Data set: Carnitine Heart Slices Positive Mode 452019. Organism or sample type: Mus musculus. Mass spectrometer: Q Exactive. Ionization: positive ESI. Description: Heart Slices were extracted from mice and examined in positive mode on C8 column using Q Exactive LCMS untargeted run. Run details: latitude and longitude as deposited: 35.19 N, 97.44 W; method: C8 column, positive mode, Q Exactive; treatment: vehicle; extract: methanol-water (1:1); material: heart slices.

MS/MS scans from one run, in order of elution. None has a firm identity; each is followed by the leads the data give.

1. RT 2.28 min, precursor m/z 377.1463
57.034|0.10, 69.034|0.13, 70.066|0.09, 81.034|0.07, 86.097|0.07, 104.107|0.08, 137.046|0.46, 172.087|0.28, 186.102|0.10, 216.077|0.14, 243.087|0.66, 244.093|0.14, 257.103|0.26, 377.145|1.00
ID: [M+H]+ of C17H20N4O6; best candidate, uncertain: Riboflavin, Cc1cc2nc3c(=O)[nH]c(=O)nc-3n(CC(O)C(O)C(O)CO)c2cc1C.
Fragment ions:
57.034: C3H5O+
69.034: C4H5O+
70.066: C4H8N+
81.034: C5H5O+
86.097: C5H12N+
104.107: C5H14NO+
172.087: C10H10N3+
186.102: C11H12N3+
216.077: C11H10N3O2+
377.145: C17H21N4O6+ (precursor)
Possible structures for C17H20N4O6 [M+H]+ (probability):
Riboflavin, Cc1cc2nc3c(=O)[nH]c(=O)nc-3n(CC(O)C(O)C(O)CO)c2cc1C: 60%
Cc1cc2nc3[nH]c(=O)n(CC(O)C(O)C(O)CO)c(=O)c3nc2cc1C: 6%
Cc1cc(CC(O)C(O)C(O)CO)c2nc3[nH]c(=O)[nH]c(=O)c3nc2c1C: 6%
Cc1ccc2nc3c(=O)[nH]c(=O)nc-3n(CC(O)C(O)C(O)CO)c2c1C: 3%
none of these: 25%

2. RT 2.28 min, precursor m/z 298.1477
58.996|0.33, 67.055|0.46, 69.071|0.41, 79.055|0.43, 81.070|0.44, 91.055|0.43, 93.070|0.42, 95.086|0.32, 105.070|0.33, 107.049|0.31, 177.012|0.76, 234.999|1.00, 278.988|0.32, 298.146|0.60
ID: Fragments with one fitting formula: 107.049 C7H7O+, 105.070 C8H9+, 95.086 C7H11+, 93.070 C7H9+, 91.055 C7H7+, 81.070 C6H9+, 79.055 C6H7+, 69.071 C5H9+, 67.055 C5H7+. Formula: undetermined. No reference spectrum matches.

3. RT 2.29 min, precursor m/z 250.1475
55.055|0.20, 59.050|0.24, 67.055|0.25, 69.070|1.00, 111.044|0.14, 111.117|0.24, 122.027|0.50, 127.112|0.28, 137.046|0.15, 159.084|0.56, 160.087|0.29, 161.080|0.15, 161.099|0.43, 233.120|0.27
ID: Best ion formula, uncertain: C11H24NO3S+. A better scan would help confirm this.
Fragment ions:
55.055: C4H7+
59.050: C3H7O+
67.055: C5H7+
69.070: C5H9+
111.044: C6H7O2+
111.117: C8H15+
122.027: C3H8NO2S+
127.112: C8H15O+
159.084: C8H15OS+ (C3H9NO2 lost)
161.099: C8H17OS+ (C3H7NO2 lost)
233.120: C11H21O3S+ (NH3 lost)
Possible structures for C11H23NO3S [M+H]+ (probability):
2-amino-3-(8-hydroxyoctylsulfanyl)propanoic acid, NC(CSCCCCCCCCO)C(=O)O: 11%
CCCCCC(CCO)SCC(N)C(=O)O (in silico): 7%
none of these: 82%
